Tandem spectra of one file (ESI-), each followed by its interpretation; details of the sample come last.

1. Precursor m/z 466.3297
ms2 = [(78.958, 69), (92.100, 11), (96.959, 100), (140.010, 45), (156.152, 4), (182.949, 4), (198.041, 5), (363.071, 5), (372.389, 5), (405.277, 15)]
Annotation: Tentative composition C23H49NO6P-. The spectrum may be mixed. Eluted at 2.7 min. Collision energy 32.5.

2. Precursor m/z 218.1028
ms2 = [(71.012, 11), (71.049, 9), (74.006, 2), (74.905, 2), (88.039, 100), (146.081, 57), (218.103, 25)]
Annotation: [M-H]- of C9H17NO5: pantothenic acid, CC(C)(CO)C(O)C(=O)NCCC(=O)O. Eluted at 0.3 min. Collision energy 32.5.

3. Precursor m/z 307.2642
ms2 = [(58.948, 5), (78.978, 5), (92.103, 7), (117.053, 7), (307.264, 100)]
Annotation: Tentative composition C20H35O2-. Eluted at 2.8 min. Collision energy 32.5.

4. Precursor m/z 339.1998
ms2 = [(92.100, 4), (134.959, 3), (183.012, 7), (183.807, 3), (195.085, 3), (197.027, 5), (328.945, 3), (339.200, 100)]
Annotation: Tentative composition C19H31O3S-. Eluted at 2.2 min. Collision energy 32.5.
Chance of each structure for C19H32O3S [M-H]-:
  4-tridecylbenzenesulfonic acid, CCCCCCCCCCCCCc1ccc(S(=O)(=O)O)cc1, p=20%
  3-tridecylbenzenesulfonic acid, CCCCCCCCCCCCCc1cccc(S(=O)(=O)O)c1, p=5%
  none of these, p=75%
Peak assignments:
  339.200 C19H31O3S- (precursor)
  197.027 C9H9O3S-
  195.085 C11H15OS-
  183.012 C8H7O3S-

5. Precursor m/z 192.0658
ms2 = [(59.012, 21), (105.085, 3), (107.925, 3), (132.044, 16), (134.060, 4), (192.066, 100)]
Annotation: Tentative composition C10H10NO3-. This scan alone may not settle the call. Eluted at 0.9 min. Collision energy 32.5.

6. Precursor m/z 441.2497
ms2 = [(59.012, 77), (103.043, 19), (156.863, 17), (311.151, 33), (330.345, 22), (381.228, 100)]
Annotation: Ion formula C23H37O8-; adduct and structure open. This ion alone may not settle the call. Eluted at 2.8 min. Collision energy 32.5.

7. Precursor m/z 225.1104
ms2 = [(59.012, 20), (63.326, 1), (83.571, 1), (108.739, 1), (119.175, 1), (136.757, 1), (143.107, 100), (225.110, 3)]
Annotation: Tentative composition C10H18NaO4-. This ion alone may not settle the call. Eluted at 0.7 min. Collision energy 32.5.
Peak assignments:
  225.110 C10H18NaO4- (precursor)
  143.107 C8H15O2- (loss of C2H3NaO2)

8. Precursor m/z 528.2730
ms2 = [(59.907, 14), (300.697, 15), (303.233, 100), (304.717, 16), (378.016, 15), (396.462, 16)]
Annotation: Likely formula C26H44NO8P ([M-H]-, ion C26H43NO8P-). Likely class: Glycerophospholipids. This scan alone may not settle the call. Eluted at 2.3 min. Collision energy 32.5.
Chance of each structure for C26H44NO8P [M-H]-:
  CCCCCC=CCC=CCC=CCC=CCCCC(=O)OC(COC=O)COP(=O)(O)OCCN (in silico), p=9%
  CCCCCC=CCC=CCC=CCC=CCCCC(=O)OCC(COP(=O)(O)OCCN)OC=O (in silico), p=4%
  none of these, p=87%

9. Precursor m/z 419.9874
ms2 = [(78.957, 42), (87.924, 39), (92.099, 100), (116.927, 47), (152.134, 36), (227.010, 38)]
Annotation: Reads as inorganic or metal-containing ion. This scan alone may not settle the call. Eluted at 0.2 min. Collision energy 32.5.

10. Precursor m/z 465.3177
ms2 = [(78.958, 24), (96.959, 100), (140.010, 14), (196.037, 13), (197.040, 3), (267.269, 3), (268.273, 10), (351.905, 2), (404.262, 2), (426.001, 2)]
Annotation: Ion formula C23H47NO6P-; adduct and structure open. What was isolated is the M+1 isotope of that ion. The spectrum may be mixed. Eluted at 2.7 min. Collision energy 32.5.

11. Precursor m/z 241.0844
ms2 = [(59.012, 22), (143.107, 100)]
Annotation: Tentative composition C8H18O6P-. Eluted at 0.7 min. Collision energy 32.5.
Peak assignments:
  143.107 C8H15O2- (loss of H3PO4)

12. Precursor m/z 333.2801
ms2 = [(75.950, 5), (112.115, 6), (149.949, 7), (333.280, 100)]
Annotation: Tentative composition C22H37O2-. Eluted at 2.9 min. Collision energy 32.5.

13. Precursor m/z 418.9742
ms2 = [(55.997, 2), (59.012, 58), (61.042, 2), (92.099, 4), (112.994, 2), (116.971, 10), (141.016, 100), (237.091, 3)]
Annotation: Reads as salt cluster ion (C10H15O10Na2K2-). This scan alone may not settle the call. Eluted at 0.3 min. Collision energy 32.5.

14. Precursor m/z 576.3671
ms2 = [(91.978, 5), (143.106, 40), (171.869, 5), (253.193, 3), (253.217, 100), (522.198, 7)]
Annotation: Tentatively the lipid PE 24:1 (C29H56NO8P, [M-H]-). Eluted at 2.8 min. Collision energy 32.5.
Peak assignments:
  253.217 C16H29O2-
  143.106 C8H15O2-

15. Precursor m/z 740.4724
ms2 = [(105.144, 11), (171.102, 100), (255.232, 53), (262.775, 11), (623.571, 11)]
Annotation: Tentative formulas, best first: C36H71NO12P-, score 0.74. Assuming C36H71NO12P-: fragment formulas: 255.232 C16H31O2-, 171.102 C9H15O3-. Eluted at 2.5 min. Collision energy 32.5.

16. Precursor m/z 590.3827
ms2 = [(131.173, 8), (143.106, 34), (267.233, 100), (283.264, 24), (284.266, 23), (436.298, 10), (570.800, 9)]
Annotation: Tentatively the lipid PE 25:1 (C30H58NO8P, [M-H]-). Eluted at 2.9 min. Collision energy 32.5.
Peak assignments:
  436.298 C29H40O3-•
  267.233 C17H31O2-
  143.106 C8H15O2-

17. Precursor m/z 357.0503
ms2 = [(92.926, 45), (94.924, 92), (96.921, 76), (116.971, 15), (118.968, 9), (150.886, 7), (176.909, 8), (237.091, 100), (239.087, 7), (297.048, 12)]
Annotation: Reads as inorganic or metal-containing ion. The spectrum may be mixed. Eluted at 0.3 min. Collision energy 32.5.

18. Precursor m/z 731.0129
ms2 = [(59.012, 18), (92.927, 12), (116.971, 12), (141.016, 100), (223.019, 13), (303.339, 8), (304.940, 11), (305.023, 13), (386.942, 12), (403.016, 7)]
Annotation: Reads as salt cluster ion (C18H27O18Na7K-). Eluted at 0.3 min. Collision energy 32.5.

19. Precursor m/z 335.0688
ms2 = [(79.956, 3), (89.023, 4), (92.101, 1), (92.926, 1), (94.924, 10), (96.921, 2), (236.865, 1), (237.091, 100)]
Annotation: Neutral losses: H3PO4 to 237.091. Tentative formulas, best first: C16H16O6P-, score 0.82. If right, neutral C16H17O6P, [M-H]-. Eluted at 0.3 min. Collision energy 32.5.

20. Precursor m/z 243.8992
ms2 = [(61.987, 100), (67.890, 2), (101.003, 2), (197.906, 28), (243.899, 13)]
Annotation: Reads as inorganic or metal-containing ion. Eluted at 0.2 min. Collision energy 32.5.

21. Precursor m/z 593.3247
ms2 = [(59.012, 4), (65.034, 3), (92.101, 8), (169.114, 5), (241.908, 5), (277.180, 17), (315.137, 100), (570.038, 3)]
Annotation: Tentative formulas, best first: C32H50O8P-, score 0.86. If right, neutral C32H51O8P, [M-H]-. Assuming C32H50O8P-: assigned ions: 315.137 C22H19O2-, 277.180 C17H25O3-. Eluted at 1.5 min. Collision energy 32.5.

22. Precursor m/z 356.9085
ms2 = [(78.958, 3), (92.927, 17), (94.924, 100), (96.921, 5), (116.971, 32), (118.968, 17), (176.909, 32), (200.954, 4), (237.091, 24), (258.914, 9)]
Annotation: Reads as inorganic or metal-containing ion. Eluted at 0.3 min. Collision energy 32.5.

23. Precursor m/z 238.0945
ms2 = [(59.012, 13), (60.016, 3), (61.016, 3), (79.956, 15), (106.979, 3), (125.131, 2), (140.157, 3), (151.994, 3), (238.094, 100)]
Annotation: Ion formula C8H17N2O4S-; adduct and structure open. What was isolated is the M+1 isotope of that ion. Eluted at 1.2 min. Collision energy 32.5.

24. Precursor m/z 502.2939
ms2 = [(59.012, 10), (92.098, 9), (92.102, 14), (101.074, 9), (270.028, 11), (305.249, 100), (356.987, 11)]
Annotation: Likely the lipid LPE 20:3 (C25H46NO7P, [M-H]-). Eluted at 2.4 min. Collision energy 32.5.
Peak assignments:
  270.028 C11H11O6P-•

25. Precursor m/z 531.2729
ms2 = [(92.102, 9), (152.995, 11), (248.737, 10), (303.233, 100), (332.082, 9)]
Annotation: Tentative composition C26H44O9P-. Eluted at 2.1 min. Collision energy 32.5.

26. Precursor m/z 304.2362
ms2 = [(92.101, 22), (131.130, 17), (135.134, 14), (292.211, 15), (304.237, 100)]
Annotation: Ion formula C20H31O2-; adduct and structure open. What was isolated is the M+1 isotope of that ion. Eluted at 2.6 min. Collision energy 32.5.

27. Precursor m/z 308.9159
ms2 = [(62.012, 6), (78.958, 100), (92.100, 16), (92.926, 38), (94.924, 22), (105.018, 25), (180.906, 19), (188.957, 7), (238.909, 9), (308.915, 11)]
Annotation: Reads as inorganic or metal-containing ion. Eluted at 0.4 min. Collision energy 32.5.

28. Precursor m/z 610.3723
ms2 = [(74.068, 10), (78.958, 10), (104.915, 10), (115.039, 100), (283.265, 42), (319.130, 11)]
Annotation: Tentatively the lipid PC 20:0 (C28H56NO8P, [M+HCOO]-). Eluted at 2.6 min. Collision energy 32.5.
Peak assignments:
  319.130 C14H24O6P-
  115.039 C5H7O3-

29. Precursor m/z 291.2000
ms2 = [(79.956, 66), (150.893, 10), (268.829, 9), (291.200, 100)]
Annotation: Tentative composition C15H31O3S-. This ion alone may not settle the call. Eluted at 2.0 min. Collision energy 32.5.

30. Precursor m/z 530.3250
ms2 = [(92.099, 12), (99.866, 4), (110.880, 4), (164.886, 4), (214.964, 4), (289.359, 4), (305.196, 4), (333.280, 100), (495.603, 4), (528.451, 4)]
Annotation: Likely formula C25H52NO7P ([M+Na-2H]-, ion C25H50NNaO7P-). Likely class: Glycerophospholipids. This ion alone may not settle the call. Eluted at 2.6 min. Collision energy 32.5.
Peak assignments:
  333.280 C22H37O2-

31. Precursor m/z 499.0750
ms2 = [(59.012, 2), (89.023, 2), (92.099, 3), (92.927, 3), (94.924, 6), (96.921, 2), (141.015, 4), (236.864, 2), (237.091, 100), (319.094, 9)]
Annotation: Tentative formulas, best first: C22H19N4O6S2-, score 0.10. Eluted at 0.3 min. Collision energy 32.5.

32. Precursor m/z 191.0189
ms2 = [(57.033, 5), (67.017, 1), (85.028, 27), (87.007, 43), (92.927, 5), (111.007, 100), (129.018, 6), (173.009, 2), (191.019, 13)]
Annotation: Tentative composition C6H7O7-. This ion alone may not settle the call. Eluted at 0.2 min. Collision energy 32.5.
Peak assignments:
  191.019 C6H7O7- (precursor)
  129.018 C5H5O4- (loss of CH2O3)
  111.007 C5H3O3- (loss of CH4O4)

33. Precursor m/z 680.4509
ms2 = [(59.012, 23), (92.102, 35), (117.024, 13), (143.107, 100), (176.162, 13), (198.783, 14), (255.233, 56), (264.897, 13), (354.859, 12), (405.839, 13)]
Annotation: Tentative composition C34H67NO10P-. This scan alone may not settle the call. Eluted at 2.9 min. Collision energy 32.5.

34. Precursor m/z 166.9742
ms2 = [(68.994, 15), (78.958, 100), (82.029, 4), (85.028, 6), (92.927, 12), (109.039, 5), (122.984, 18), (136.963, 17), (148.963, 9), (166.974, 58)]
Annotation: Reads as inorganic or metal-containing ion. Eluted at 0.3 min. Collision energy 32.5.

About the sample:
Organism or sample type: Homo sapiens
Mass spectrometer: Thermo Q Exactive Orbitrap
Extract: MeOH:MeCN:H2O (5:3:2)
Method: lipidomics, negative mode
Material: cultured CD34+-derived reticulocytes
Project: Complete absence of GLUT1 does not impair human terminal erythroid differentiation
